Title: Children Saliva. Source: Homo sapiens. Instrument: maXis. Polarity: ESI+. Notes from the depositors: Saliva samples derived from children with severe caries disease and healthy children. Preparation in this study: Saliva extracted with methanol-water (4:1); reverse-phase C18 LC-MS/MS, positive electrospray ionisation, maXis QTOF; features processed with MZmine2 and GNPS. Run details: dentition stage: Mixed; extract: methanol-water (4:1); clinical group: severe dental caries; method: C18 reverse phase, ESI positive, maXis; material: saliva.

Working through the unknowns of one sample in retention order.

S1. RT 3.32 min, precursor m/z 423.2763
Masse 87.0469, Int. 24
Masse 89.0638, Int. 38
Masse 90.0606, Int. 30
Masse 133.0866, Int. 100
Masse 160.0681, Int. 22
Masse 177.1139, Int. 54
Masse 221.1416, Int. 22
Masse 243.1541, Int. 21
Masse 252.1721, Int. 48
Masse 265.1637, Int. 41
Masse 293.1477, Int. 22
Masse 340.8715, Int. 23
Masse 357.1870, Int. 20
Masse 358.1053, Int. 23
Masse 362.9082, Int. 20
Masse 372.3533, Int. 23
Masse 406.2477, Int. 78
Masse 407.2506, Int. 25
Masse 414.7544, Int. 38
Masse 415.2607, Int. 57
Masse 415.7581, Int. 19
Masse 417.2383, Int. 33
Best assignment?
Precursor loses NH3 to 406.2477. Small ions: 133.0866 C6H13O3+. Often a marker: 133.0866 (polyethylene glycol unit); isomers are possible. No confident formula. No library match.

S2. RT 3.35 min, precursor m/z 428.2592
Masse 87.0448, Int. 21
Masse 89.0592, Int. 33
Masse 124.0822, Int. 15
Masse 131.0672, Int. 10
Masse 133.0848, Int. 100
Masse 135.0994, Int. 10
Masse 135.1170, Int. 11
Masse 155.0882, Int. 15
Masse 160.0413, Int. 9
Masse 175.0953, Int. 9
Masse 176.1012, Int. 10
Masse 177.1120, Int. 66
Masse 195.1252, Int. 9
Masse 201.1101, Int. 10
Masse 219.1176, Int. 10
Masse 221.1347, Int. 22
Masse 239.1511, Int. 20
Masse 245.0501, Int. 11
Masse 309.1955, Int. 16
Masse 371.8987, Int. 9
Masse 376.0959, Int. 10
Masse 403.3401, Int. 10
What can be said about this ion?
Small ions: 135.1170 C10H15+, 89.0592 C4H9O2+, 87.0448 C4H7O2+. Often a marker: 89.0592 (polyethylene glycol unit); isomers are possible. No confident formula. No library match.

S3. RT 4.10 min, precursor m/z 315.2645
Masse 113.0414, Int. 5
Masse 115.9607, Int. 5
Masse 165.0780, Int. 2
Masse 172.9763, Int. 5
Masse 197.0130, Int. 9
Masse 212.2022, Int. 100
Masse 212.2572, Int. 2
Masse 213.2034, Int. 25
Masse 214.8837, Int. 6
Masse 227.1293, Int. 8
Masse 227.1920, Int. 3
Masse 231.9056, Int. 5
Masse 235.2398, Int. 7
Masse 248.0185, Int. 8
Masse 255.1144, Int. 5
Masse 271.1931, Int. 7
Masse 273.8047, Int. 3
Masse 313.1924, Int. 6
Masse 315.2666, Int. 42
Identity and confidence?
Ion formula probably C17H35N2O3+.

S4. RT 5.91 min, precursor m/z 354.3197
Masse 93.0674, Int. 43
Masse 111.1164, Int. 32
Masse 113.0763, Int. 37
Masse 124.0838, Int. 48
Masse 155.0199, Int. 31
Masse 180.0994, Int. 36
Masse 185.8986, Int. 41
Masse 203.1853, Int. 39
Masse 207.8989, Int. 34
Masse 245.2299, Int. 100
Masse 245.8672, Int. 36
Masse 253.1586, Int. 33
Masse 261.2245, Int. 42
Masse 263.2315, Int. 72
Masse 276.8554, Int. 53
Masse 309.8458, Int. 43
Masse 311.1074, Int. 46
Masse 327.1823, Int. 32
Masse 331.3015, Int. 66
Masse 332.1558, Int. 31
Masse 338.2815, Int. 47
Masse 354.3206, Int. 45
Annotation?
Small ions: 111.1164 C8H15+. No confident formula. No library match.

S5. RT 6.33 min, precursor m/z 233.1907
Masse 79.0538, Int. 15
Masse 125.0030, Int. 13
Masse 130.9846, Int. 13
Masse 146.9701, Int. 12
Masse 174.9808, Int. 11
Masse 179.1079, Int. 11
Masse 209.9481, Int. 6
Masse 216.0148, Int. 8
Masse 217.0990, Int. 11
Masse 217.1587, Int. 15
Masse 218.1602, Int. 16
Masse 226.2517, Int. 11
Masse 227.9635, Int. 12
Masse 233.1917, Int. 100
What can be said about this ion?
Ion formula probably C16H25O+. The call may need more than this one scan.

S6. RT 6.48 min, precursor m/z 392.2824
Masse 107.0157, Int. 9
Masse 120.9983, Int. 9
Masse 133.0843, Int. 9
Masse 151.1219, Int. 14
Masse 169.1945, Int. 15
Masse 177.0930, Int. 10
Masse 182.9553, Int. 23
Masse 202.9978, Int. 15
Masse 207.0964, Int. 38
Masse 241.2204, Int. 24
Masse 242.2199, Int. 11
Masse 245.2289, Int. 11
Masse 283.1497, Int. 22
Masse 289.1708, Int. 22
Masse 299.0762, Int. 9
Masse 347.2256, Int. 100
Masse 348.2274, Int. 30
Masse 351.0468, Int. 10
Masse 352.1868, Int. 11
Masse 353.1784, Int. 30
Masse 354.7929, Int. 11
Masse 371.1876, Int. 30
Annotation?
Precursor loses C2H7N to 347.2256. Small ions: 169.1945 C12H25+. No confident formula. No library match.

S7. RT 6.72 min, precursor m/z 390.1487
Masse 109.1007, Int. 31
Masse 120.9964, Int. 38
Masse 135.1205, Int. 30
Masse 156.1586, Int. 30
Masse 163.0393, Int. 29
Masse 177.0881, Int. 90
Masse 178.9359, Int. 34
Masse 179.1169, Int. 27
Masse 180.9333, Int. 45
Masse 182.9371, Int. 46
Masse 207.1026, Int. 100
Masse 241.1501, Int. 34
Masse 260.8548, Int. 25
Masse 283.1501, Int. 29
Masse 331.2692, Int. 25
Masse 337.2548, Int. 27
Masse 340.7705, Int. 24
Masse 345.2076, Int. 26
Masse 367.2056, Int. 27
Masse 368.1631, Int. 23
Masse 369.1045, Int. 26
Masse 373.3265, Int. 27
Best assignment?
Peaks explained: 207.1026 C12H15O3+, 177.0881 C6H13N2O4+. Ion formula probably C19H24N3O4S+. Much of the strong signal is not assigned to this ion.

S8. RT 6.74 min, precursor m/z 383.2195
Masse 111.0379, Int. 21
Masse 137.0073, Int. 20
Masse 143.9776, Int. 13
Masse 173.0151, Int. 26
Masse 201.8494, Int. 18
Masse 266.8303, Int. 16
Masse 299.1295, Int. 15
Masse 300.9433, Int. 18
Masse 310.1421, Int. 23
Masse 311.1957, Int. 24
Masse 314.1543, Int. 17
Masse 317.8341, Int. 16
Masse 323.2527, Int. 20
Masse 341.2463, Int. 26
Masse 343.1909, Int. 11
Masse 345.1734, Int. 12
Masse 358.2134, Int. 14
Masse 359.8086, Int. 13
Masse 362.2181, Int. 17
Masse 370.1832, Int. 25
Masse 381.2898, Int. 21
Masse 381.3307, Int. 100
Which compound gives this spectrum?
Ion formula probably C22H32NaO4+. Another ion of the same compound would help confirm this. Much of the strong signal is not assigned to this ion.

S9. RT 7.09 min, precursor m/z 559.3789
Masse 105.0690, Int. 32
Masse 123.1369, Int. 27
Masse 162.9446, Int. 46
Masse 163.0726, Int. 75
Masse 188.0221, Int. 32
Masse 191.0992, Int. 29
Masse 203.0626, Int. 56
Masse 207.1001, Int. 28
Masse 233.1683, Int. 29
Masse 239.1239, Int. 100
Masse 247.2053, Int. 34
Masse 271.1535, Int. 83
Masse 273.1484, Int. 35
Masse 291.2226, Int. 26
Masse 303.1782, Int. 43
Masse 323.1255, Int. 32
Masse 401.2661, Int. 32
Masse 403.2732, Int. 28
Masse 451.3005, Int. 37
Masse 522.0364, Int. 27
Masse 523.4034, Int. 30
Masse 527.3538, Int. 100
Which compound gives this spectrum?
Precursor loses CH4O to 527.3538, HCl to 523.4034. No confident formula. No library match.

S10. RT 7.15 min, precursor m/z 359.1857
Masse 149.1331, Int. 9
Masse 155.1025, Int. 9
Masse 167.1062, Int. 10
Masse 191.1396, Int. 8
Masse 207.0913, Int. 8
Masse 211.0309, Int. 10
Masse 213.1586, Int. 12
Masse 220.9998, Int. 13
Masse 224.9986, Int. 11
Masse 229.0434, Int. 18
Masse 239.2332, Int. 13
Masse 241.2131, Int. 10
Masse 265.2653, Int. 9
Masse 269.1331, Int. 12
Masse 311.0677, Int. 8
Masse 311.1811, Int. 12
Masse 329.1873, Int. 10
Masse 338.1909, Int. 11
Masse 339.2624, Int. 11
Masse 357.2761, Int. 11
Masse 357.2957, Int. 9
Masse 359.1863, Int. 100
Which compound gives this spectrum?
Precursor loses CH4S to 311.1811. Small ions: 149.1331 C11H17+. No confident formula. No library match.

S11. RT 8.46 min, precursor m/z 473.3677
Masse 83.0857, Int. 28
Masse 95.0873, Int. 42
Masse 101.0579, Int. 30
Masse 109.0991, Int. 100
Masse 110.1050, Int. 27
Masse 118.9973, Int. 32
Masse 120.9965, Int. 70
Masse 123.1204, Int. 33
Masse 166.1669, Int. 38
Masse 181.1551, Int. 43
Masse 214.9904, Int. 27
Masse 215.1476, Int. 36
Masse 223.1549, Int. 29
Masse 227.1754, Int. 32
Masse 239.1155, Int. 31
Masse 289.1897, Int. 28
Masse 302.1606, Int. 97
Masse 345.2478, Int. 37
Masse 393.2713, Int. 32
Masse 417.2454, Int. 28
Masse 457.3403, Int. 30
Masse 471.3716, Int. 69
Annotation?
Small ions: 83.0857 C6H11+. No confident formula. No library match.

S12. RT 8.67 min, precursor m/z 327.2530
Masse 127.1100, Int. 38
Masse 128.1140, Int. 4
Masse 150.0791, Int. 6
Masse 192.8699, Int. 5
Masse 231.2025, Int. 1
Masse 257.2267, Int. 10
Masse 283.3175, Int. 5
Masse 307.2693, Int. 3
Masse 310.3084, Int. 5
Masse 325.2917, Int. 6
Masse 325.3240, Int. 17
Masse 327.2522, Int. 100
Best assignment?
Ion formula probably C19H35O4+.

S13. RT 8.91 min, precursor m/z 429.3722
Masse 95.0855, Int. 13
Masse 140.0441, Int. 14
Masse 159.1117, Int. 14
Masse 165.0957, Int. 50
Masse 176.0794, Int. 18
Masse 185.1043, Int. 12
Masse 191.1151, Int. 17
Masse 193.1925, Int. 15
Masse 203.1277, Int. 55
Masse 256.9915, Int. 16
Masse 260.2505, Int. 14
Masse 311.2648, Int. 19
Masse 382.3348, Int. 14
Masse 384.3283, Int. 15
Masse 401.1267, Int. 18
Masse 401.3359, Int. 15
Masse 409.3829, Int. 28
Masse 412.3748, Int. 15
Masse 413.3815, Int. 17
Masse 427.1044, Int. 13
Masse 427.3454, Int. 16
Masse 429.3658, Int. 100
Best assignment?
Small ions: 95.0855 C7H11+. No confident formula. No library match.

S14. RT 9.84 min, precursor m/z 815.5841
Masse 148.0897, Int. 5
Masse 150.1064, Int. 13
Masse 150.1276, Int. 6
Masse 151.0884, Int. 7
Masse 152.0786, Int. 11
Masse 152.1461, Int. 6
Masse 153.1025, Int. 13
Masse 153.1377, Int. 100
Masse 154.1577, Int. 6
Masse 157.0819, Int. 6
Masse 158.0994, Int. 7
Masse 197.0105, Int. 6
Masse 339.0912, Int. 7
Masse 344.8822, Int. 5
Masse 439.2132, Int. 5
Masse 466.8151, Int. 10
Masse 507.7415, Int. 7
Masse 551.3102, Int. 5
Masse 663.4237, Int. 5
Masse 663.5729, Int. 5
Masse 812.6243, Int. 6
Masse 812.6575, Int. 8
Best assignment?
Small ions: 153.1025 C8H13N2O+, 150.1276 C10H16N+. No confident formula. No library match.
